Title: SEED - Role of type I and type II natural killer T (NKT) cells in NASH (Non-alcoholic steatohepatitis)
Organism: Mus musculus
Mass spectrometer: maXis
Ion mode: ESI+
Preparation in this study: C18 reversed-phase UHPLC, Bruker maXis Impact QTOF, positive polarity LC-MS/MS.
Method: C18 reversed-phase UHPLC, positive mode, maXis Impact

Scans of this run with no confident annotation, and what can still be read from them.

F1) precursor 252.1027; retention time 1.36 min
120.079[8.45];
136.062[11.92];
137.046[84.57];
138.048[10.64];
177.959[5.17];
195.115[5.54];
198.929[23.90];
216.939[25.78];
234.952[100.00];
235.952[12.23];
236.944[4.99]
By mass alone: 136.062 C5H6N5+. No confident formula. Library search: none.

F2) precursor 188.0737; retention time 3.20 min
58.998[10.83];
86.007[22.45] (C3H4NS+);
86.992[17.08];
100.022[9.19] (C4H6NS+);
105.000[6.19] (C3H5O2S+);
110.073[6.60];
112.022[11.25] (C5H6NS+);
113.030[31.37];
114.037[11.61] (C5H8NS+);
116.051[6.35];
142.069[100.00] (C7H12NS+);
144.041[9.65];
162.056[8.77];
188.074[20.79] (precursor)
C8H14NO2S+; most likely C8H13NO2S as [M+H]+. No structure assigned. Class: Carboxylic acids and derivatives.
Possible structures for C8H13NO2S [M+H]+ (probability): 2-butan-2-yl-4,5-dihydro-1,3-thiazole-4-carboxylic acid, CCC(C)C1=NC(C(=O)O)CS1 (45%); CCCCC1=NC(C(=O)O)CS1 (in silico) (5%); CCC1(C)C=NC(C(=O)O)CS1 (in silico) (3%); other (47%)

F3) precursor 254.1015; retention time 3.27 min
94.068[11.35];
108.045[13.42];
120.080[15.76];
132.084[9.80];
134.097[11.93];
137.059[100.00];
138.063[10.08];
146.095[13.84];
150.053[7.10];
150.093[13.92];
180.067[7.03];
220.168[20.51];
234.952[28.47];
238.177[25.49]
Precursor loses C6H10O4 to 108.045. By mass alone: 134.097 C9H12N+, 120.080 C8H10N+, 108.045 C6H6NO+. Often a marker: 120.080 (phenylalanine immonium); isomers are possible. No confident formula. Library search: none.

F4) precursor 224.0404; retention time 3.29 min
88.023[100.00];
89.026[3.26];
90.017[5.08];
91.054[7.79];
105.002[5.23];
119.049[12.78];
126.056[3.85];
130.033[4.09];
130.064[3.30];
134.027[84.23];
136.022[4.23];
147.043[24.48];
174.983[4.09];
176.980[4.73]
Ion formula probably C7H14NO3S2+. This spectrum alone may not be enough to confirm it.

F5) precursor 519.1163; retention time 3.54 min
86.097[11.30] (C5H12N+);
120.080[12.57] (C8H10N+);
194.041[19.87] (C4H8N3O6+);
201.065[11.77];
238.103[11.77] (C7H16N3O6+);
297.052[11.07];
301.074[14.75];
304.072[63.13];
315.064[9.00];
338.095[17.99];
387.107[11.87];
459.261[12.32];
475.126[100.00] (C19H24N4NaO7S+);
476.129[28.27]
Ion formula probably C20H24N4NaO9S+. Another ion of the same compound would help confirm this.

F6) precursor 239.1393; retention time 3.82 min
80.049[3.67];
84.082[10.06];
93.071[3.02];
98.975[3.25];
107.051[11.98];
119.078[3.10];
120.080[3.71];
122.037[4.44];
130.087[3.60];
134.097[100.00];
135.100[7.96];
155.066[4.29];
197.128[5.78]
By mass alone: 134.097 C9H12N+. Ranked ion formulas (unconfirmed): C12H19N2O3+, score 0.08. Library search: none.

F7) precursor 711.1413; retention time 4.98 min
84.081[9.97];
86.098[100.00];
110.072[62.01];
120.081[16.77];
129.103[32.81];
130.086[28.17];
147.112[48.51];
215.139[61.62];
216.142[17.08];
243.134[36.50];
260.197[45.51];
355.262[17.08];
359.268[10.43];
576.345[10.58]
By mass alone: 147.112 C6H15N2O2+, 130.086 C6H12NO2+, 129.103 C6H13N2O+, 120.081 C8H10N+, 110.072 C5H8N3+, 84.081 C5H10N+. Often a marker: 120.081 (phenylalanine immonium), 110.072 (histidine immonium); isomers are possible. No confident formula. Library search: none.

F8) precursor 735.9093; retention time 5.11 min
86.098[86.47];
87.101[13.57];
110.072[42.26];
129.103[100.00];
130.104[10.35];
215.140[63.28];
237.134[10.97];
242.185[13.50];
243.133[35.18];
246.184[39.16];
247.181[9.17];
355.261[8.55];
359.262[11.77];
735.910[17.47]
By mass alone: 129.103 C6H13N2O+, 110.072 C5H8N3+. Often a marker: 110.072 (histidine immonium); isomers are possible. No confident formula. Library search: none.

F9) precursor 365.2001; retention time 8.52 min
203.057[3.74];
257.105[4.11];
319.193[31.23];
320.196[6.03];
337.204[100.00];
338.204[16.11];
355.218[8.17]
Precursor loses CO to 337.204. Ranked ion formulas (unconfirmed): C20H30ClN2O2+, score 0.11. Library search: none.
